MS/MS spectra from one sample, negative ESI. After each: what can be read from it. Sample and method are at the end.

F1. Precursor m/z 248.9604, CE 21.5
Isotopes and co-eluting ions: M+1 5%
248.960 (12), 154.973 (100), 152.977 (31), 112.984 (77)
Likely inorganic or metal-containing ion. Estimated probability 0.80. RT = 25.8 min

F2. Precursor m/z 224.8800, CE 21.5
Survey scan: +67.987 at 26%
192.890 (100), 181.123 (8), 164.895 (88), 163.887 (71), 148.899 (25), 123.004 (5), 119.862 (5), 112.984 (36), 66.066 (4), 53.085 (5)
Likely inorganic or metal-containing ion. Estimated probability 0.80. RT = 25.8 min

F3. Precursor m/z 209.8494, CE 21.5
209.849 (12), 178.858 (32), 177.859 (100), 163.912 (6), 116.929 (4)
Likely inorganic or metal-containing ion. This scan alone may not settle the call. Estimated probability 0.78. RT = 25.9 min

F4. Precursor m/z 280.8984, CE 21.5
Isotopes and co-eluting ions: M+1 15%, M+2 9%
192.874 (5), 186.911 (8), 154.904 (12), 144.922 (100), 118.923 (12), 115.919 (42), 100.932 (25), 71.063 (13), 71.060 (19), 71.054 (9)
Likely inorganic or metal-containing ion. Estimated probability 0.80. RT = 25.9 min

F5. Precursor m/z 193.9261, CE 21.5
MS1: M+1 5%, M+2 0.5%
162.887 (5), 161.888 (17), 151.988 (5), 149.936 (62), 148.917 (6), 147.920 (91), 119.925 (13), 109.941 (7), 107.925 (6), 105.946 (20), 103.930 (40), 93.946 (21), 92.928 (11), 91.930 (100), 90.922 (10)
Likely inorganic or metal-containing ion. Estimated probability 0.80. RT = 25.9 min

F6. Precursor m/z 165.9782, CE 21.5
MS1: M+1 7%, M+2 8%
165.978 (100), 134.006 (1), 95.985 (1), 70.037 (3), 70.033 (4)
Likely inorganic or metal-containing ion. This scan alone may not settle the call. Estimated probability 0.78. RT = 25.9 min

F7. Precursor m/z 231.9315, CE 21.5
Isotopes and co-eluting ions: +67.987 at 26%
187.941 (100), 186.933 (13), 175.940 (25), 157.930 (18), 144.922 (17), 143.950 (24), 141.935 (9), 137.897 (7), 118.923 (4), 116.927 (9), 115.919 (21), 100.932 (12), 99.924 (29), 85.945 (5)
Likely inorganic or metal-containing ion. Estimated probability 0.80. RT = 25.9 min

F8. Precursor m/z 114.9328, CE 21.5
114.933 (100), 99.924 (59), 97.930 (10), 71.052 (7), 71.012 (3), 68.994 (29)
Likely inorganic or metal-containing ion. This scan alone may not settle the call. Estimated probability 0.78. RT = 25.9 min

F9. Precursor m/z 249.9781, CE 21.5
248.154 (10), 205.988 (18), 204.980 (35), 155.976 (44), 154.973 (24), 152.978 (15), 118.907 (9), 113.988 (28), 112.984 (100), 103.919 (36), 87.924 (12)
Likely inorganic or metal-containing ion. Estimated probability 0.80. The spectrum may be mixed. RT = 25.9 min

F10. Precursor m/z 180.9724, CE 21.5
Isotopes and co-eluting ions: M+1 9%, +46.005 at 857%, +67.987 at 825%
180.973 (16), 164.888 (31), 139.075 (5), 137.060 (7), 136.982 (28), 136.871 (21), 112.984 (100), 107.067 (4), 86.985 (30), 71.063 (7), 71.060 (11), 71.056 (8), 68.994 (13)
Likely inorganic or metal-containing ion. Estimated probability 0.80. RT = 25.9 min

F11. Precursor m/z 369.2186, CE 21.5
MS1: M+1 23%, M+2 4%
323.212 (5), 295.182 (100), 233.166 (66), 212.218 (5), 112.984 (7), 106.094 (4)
Tentative composition C22H29N2O3-. This scan alone may not settle the call. Estimated probability 0.82. RT = 25.9 min.
Fragment ions: m/z 233.166 C14H21N2O-; m/z 295.182 C19H23N2O- (C3H6O2 lost)

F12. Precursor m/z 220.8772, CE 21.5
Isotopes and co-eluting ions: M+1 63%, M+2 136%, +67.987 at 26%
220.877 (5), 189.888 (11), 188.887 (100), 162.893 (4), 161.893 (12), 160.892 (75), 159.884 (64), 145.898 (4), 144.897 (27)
Likely inorganic or metal-containing ion. Estimated probability 0.80. RT = 25.9 min

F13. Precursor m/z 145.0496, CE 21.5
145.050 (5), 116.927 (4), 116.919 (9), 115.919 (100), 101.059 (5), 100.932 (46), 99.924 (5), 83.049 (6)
Likely inorganic or metal-containing ion. Estimated probability 0.80. The spectrum may be mixed. RT = 25.9 min

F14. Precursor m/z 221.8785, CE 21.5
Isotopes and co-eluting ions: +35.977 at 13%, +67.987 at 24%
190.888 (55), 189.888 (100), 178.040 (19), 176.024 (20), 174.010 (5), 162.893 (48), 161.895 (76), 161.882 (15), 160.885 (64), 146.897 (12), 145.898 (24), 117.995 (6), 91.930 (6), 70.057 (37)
Likely inorganic or metal-containing ion. Estimated probability 0.80. RT = 25.9 min

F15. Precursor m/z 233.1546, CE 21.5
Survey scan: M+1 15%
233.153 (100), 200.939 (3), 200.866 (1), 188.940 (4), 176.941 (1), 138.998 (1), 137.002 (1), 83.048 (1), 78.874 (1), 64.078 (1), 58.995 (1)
Likely inorganic or metal-containing ion. This scan alone may not settle the call. Estimated probability 0.78. RT = 25.9 min

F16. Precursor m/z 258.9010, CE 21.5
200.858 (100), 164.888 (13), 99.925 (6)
Likely inorganic or metal-containing ion. This scan alone may not settle the call. Estimated probability 0.78. RT = 25.9 min

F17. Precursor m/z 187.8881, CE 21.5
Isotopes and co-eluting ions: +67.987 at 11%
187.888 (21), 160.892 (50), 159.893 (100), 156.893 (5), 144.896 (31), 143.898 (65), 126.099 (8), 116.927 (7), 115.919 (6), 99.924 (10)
Likely inorganic or metal-containing ion. Estimated probability 0.80. RT = 25.9 min

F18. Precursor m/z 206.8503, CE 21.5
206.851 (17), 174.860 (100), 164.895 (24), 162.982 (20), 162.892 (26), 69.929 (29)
Likely inorganic or metal-containing ion. Estimated probability 0.80. The spectrum may be mixed. RT = 25.9 min

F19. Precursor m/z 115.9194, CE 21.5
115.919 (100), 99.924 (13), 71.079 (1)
Likely inorganic or metal-containing ion. This scan alone may not settle the call. Estimated probability 0.78. RT = 25.9 min

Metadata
Sample origin: Solanum lycopersicum
Instrument: Thermo Q Exactive Plus Orbitrap
Sample: extract: isopropanol/chloroform/methanol lipid extraction; method: C30 reversed phase, negative mode; strain: Moneymaker; treatment: control (no waterlogging); material: roots; chromatography: Reversed phase; Thermo Accucore C30 (150 x 2.1mm,2.6um)
Dataset: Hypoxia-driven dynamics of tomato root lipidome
